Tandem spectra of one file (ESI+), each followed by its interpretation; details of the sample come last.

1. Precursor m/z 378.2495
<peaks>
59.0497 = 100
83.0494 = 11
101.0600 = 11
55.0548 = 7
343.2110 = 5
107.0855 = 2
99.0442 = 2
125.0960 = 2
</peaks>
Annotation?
Likely formula C18H32O7 ([M+NH4]+, ion C18H36NO7+). It comes off at 201 s.
Peak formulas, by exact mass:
  343.2110 C18H31O6+ (loss of H2O + NH3)
  101.0600 C5H9O2+
  83.0494 C5H7O+
  59.0497 C3H7O+
  55.0548 C4H7+

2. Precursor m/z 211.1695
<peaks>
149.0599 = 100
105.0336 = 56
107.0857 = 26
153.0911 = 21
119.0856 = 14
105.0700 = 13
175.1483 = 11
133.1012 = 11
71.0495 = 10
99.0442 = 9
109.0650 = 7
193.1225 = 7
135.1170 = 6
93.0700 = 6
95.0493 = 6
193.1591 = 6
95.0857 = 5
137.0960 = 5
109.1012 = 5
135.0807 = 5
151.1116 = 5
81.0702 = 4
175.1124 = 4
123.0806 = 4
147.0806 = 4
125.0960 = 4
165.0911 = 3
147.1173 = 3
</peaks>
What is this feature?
Composition C13H23O2+; not identified further. It comes off at 189 s.

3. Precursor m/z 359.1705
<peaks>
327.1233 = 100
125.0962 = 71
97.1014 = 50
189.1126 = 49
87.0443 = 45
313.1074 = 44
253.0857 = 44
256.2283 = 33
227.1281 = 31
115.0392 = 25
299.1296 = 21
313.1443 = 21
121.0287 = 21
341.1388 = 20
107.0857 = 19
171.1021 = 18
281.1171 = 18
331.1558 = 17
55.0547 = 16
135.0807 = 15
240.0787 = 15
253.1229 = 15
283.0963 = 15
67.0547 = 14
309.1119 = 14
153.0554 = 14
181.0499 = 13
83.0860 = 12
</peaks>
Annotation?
Mass differences fit C5H8O4 to 227.1281. By mass alone: 171.1021 C9H15O3+, 135.0807 C9H11O+, 125.0962 C8H13O+, 115.0392 C5H7O3+, 107.0857 C8H11+, 97.1014 C7H13+, 87.0443 C4H7O2+, 83.0860 C6H11+, 67.0547 C5H7+, 55.0547 C4H7+. No formula scored well. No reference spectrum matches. It comes off at 201 s.

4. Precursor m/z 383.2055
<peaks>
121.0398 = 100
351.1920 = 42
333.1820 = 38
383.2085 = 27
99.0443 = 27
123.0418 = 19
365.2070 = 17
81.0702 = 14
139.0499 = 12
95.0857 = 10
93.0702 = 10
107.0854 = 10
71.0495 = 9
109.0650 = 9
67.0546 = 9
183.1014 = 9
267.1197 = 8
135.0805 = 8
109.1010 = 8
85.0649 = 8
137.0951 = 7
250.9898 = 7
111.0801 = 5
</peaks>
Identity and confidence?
By mass alone: 135.0805 C9H11O+, 111.0801 C7H11O+, 109.1010 C8H13+, 109.0650 C7H9O+, 107.0854 C8H11+, 99.0443 C5H7O2+, 95.0857 C7H11+, 93.0702 C7H9+, 85.0649 C5H9O+, 81.0702 C6H9+, 71.0495 C4H7O+, 67.0546 C5H7+. No formula scored well. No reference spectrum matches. It comes off at 191 s.

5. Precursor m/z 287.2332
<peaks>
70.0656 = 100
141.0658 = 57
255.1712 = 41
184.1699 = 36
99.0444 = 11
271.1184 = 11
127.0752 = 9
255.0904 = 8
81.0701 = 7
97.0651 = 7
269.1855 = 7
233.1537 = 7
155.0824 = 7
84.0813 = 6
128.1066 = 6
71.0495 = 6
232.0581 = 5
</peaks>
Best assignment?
Tentative composition C15H31N2O3+. It comes off at 186 s.
Peak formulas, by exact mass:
  184.1699 C11H22NO+ (loss of C4H9NO2)
  155.0824 C7H11N2O2+ (loss of C8H20O)
  141.0658 C6H9N2O2+ (loss of C9H22O)
  128.1066 C7H14NO+ (loss of C8H17NO2)
  127.0752 C7H11O2+ (loss of C8H20N2O)
  99.0444 C5H7O2+ (loss of C10H24N2O)
  97.0651 C6H9O+ (loss of C9H22N2O2)
  84.0813 C5H10N+
  81.0701 C6H9+
  71.0495 C4H7O+
  70.0656 C4H8N+
Chance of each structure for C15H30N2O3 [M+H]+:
  carboxymethyl-dimethyl-[3-(octanoylamino)propyl]azanium, CCCCCCCC(=O)NCCC[N+](C)(C)CC(=O)[O-]: 0.13
  something else: 0.87

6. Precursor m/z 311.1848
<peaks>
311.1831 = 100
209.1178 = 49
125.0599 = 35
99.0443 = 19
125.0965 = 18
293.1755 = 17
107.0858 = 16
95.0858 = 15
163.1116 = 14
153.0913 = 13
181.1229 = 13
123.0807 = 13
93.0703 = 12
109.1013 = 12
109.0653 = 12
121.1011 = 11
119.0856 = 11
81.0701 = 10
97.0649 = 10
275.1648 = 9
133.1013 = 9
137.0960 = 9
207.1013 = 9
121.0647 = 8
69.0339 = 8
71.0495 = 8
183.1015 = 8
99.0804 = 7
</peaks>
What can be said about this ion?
Mass differences fit H2O to 293.1755, 2 H2O to 275.1648. Candidate ion formulas, none certain: C17H27O5+ 0.85. Assuming C17H27O5+: main product ions: 293.1755 C17H25O4+, 275.1648 C17H23O3+, 209.1178 C12H17O3+, 207.1013 C12H15O3+, 183.1015 C10H15O3+, 181.1229 C11H17O2+, 163.1116 C11H15O+, 153.0913 C9H13O2+, 137.0960 C9H13O+, 133.1013 C10H13+, 125.0965 C8H13O+, 125.0599 C7H9O2+, 123.0807 C8H11O+, 121.1011 C9H13+, 121.0647 C8H9O+, 119.0856 C9H11+, 109.1013 C8H13+, 109.0653 C7H9O+, 107.0858 C8H11+, 99.0804 C6H11O+, 99.0443 C5H7O2+, 97.0649 C6H9O+, 95.0858 C7H11+, 93.0703 C7H9+, 81.0701 C6H9+, 71.0495 C4H7O+, 69.0339 C4H5O+. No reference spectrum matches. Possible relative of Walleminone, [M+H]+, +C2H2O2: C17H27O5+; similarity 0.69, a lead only. It comes off at 180 s.

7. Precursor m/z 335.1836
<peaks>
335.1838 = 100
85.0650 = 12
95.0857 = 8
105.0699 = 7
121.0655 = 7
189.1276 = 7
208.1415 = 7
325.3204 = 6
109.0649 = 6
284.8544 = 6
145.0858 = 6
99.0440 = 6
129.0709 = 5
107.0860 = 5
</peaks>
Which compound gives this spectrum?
Likely formula C17H28O5 ([M+Na]+, ion C17H28NaO5+). This ion alone may not settle the call. It comes off at 182 s.
Peak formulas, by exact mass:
  335.1838 precursor
  189.1276 C13H17O+ (loss of C4H11NaO4)
  145.0858 C7H13O3+ (loss of C10H15NaO2)
  129.0709 C10H9+
  121.0655 C8H9O+
  109.0649 C7H9O+
  107.0860 C8H11+
  105.0699 C8H9+
  99.0440 C5H7O2+
  95.0857 C7H11+
  85.0650 C5H9O+

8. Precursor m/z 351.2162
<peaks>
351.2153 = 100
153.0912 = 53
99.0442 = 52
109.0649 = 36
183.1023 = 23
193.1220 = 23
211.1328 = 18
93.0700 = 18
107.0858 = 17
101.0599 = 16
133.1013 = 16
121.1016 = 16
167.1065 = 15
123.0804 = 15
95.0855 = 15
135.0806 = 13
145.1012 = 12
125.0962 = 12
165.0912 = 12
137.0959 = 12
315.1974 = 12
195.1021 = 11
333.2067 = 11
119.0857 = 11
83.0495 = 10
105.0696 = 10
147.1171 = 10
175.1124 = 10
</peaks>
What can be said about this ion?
Likely formula C20H30O5 ([M+H]+, ion C20H31O5+). It comes off at 201 s.
Peak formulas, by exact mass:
  351.2153 precursor
  333.2067 C20H29O4+ (loss of H2O)
  211.1328 C12H19O3+ (loss of C8H12O2)
  195.1021 C11H15O3+ (loss of C9H16O2)
  193.1220 C12H17O2+ (loss of C8H14O3)
  183.1023 C10H15O3+ (loss of C10H16O2)
  175.1124 C12H15O+ (loss of C8H16O4)
  167.1065 C10H15O2+ (loss of C10H16O3)
  165.0912 C10H13O2+ (loss of C10H18O3)
  153.0912 C9H13O2+ (loss of C11H18O3)
  147.1171 C11H15+
  145.1012 C11H13+
  137.0959 C9H13O+
  135.0806 C9H11O+
  133.1013 C10H13+
  125.0962 C8H13O+
  123.0804 C8H11O+
  121.1016 C9H13+
  119.0857 C9H11+
  109.0649 C7H9O+
  107.0858 C8H11+
  105.0696 C8H9+
  101.0599 C5H9O2+
  99.0442 C5H7O2+
  95.0855 C7H11+
  93.0700 C7H9+
  83.0495 C5H7O+

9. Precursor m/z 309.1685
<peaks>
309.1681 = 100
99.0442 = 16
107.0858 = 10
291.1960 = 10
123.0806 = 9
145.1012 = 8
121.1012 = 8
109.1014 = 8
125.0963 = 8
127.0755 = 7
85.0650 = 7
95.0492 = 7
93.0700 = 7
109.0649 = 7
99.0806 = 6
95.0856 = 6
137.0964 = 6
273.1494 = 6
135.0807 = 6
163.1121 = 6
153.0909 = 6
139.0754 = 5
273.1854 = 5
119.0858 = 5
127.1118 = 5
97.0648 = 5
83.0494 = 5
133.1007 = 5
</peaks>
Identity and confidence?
By mass alone: 163.1121 C11H15O+, 145.1012 C11H13+, 137.0964 C9H13O+, 135.0807 C9H11O+, 127.1118 C8H15O+, 127.0755 C7H11O2+, 125.0963 C8H13O+, 123.0806 C8H11O+, 121.1012 C9H13+, 119.0858 C9H11+, 109.1014 C8H13+, 109.0649 C7H9O+, 107.0858 C8H11+, 99.0806 C6H11O+, 99.0442 C5H7O2+, 97.0648 C6H9O+, 95.0856 C7H11+, 95.0492 C6H7O+, 93.0700 C7H9+, 85.0650 C5H9O+, 83.0494 C5H7O+. No formula scored well. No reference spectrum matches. It comes off at 197 s.

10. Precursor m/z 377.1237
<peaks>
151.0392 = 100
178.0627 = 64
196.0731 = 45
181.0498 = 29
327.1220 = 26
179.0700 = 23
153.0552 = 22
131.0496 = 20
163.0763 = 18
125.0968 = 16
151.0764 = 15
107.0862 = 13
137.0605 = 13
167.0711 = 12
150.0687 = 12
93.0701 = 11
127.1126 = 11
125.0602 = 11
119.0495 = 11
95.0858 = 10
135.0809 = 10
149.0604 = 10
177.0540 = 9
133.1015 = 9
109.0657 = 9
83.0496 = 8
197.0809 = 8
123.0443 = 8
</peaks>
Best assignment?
Likely formula C19H20O8 ([M+H]+, ion C19H21O8+). It comes off at 199 s.
Peak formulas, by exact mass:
  197.0809 C10H13O4+ (loss of C9H8O4)
  196.0731 C10H12O4+•
  181.0498 C9H9O4+ (loss of C10H12O4)
  179.0700 C10H11O3+ (loss of C9H10O5)
  178.0627 C10H10O3+•
  177.0540 C10H9O3+
  167.0711 C9H11O3+
  163.0763 C10H11O2+
  153.0552 C8H9O3+
  151.0764 C9H11O2+
  151.0392 C8H7O3+
  150.0687 C9H10O2+•
  149.0604 C9H9O2+
  137.0605 C8H9O2+
  135.0809 C9H11O+
  133.1015 C10H13+
  131.0496 C9H7O+
  127.1126 C8H15O+
  125.0968 C8H13O+
  125.0602 C7H9O2+
  123.0443 C7H7O2+
  119.0495 C8H7O+
  109.0657 C7H9O+
  107.0862 C8H11+
  95.0858 C7H11+
  93.0701 C7H9+
  83.0496 C5H7O+

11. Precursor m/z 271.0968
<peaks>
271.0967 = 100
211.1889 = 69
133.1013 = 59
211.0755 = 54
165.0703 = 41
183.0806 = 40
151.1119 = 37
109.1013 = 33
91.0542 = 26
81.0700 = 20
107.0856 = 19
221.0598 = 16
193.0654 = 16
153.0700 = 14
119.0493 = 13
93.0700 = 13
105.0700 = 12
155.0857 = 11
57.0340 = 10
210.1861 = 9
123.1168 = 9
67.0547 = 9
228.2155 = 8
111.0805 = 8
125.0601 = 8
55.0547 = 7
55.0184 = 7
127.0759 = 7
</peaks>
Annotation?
Likely formula C16H14O4 ([M+H]+, ion C16H15O4+). It comes off at 198 s.
Peak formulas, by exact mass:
  271.0967 precursor
  221.0598 C15H9O2+ (loss of CH6O2)
  211.0755 C14H11O2+ (loss of C2H4O2)
  193.0654 C14H9O+ (loss of C2H6O3)
  183.0806 C13H11O+ (loss of C3H4O3)
  165.0703 C13H9+ (loss of C3H6O4)
  155.0857 C12H11+ (loss of C4H4O4)
  153.0700 C12H9+ (loss of C4H6O4)
  125.0601 C7H9O2+ (loss of C9H6O2)
  119.0493 C8H7O+ (loss of C8H8O3)
  107.0856 C8H11+ (loss of C8H4O4)
  105.0700 C8H9+ (loss of C8H6O4)
  93.0700 C7H9+ (loss of C9H6O4)
  91.0542 C7H7+ (loss of C9H8O4)
  81.0700 C6H9+ (loss of C10H6O4)
  67.0547 C5H7+
  57.0340 C3H5O+
  55.0547 C4H7+
  55.0184 C3H3O+
Chance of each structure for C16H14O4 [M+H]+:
  COc1cc(C=Cc2ccc(O)c(C=O)c2)ccc1O: 0.07
  COc1cc(C=Cc2ccc(O)cc2)cc(C=O)c1O (in silico): 0.05
  something else: 0.88

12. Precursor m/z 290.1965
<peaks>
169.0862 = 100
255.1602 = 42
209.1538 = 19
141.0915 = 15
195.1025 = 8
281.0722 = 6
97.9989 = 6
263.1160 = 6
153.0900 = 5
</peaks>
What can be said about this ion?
Likely formula C14H24O5 ([M+NH4]+, ion C14H28NO5+). Some main peaks are unassigned, so the spectrum may be mixed. It comes off at 192 s.

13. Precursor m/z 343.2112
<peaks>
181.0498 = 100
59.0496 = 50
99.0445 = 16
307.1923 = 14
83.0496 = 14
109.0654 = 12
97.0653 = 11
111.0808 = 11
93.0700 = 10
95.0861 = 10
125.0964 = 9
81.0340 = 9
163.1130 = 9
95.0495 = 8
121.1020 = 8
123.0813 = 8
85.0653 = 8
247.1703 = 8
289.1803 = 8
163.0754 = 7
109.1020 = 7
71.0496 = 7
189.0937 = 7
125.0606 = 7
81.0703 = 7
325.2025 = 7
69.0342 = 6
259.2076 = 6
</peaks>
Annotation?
Likely formula C18H30O6 ([M+H]+, ion C18H31O6+). It comes off at 191 s.
Peak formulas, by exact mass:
  289.1803 C18H25O3+ (loss of 3 H2O)
  247.1703 C16H23O2+ (loss of C2H8O4)
  181.0498 C9H9O4+ (loss of C9H22O2)
  163.0754 C10H11O2+ (loss of C8H20O4)
  125.0964 C8H13O+
  125.0606 C7H9O2+
  123.0813 C8H11O+
  121.1020 C9H13+
  111.0808 C7H11O+
  109.1020 C8H13+
  109.0654 C7H9O+
  99.0445 C5H7O2+
  97.0653 C6H9O+
  95.0861 C7H11+
  95.0495 C6H7O+
  93.0700 C7H9+
  85.0653 C5H9O+
  83.0496 C5H7O+
  81.0703 C6H9+
  81.0340 C5H5O+
  71.0496 C4H7O+
  69.0342 C4H5O+
  59.0496 C3H7O+

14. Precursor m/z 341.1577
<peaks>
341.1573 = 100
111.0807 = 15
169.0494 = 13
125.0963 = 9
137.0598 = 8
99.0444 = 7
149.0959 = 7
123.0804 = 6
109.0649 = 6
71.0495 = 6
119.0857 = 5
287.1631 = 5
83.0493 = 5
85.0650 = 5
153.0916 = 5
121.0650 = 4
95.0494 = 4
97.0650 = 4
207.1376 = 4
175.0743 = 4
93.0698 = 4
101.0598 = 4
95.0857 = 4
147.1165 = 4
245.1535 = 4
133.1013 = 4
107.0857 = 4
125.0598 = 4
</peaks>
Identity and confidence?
Tentative composition C15H26NaO7+. This ion alone may not settle the call. It comes off at 183 s.
Peak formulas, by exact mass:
  341.1573 precursor
  207.1376 C13H19O2+ (loss of C2H7NaO5)
  169.0494 C8H9O4+ (loss of C7H17NaO3)
  153.0916 C9H13O2+ (loss of C6H13NaO5)
  149.0959 C10H13O+ (loss of C5H13NaO6)
  147.1165 C11H15+ (loss of C4H11NaO7)
  137.0598 C8H9O2+
  133.1013 C10H13+
  125.0963 C8H13O+
  125.0598 C7H9O2+
  123.0804 C8H11O+
  121.0650 C8H9O+
  119.0857 C9H11+
  111.0807 C7H11O+
  109.0649 C7H9O+
  107.0857 C8H11+
  101.0598 C5H9O2+
  99.0444 C5H7O2+
  97.0650 C6H9O+
  95.0857 C7H11+
  95.0494 C6H7O+
  93.0698 C7H9+
  85.0650 C5H9O+
  83.0493 C5H7O+
  71.0495 C4H7O+

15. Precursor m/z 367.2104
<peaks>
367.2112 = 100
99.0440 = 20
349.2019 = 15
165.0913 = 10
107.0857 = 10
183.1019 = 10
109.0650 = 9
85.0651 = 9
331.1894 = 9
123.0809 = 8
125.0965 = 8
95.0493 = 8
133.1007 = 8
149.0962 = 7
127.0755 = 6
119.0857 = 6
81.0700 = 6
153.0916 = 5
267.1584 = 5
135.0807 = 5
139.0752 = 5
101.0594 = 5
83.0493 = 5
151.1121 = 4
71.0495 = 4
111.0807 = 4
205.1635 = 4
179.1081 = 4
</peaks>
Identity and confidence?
Tentative composition C20H31O6+. This scan alone may not settle the call. It comes off at 194 s.
Peak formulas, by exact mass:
  367.2112 precursor
  349.2019 C20H29O5+ (loss of H2O)
  267.1584 C15H23O4+ (loss of C5H8O2)
  183.1019 C10H15O3+ (loss of C10H16O3)
  165.0913 C10H13O2+
  153.0916 C9H13O2+
  151.1121 C10H15O+
  149.0962 C10H13O+
  139.0752 C8H11O2+
  135.0807 C9H11O+
  133.1007 C10H13+
  127.0755 C7H11O2+
  125.0965 C8H13O+
  123.0809 C8H11O+
  119.0857 C9H11+
  111.0807 C7H11O+
  109.0650 C7H9O+
  107.0857 C8H11+
  101.0594 C5H9O2+
  99.0440 C5H7O2+
  95.0493 C6H7O+
  85.0651 C5H9O+
  83.0493 C5H7O+
  81.0700 C6H9+
  71.0495 C4H7O+

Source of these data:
Organism: Homo sapiens
Instrument: Q Exactive
Study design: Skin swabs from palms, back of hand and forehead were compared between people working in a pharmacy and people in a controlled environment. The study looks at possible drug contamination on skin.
Material: skin swab
Project: Pharm vs Control Skin study
Keywords: Skin, Metabolomics, Drugs
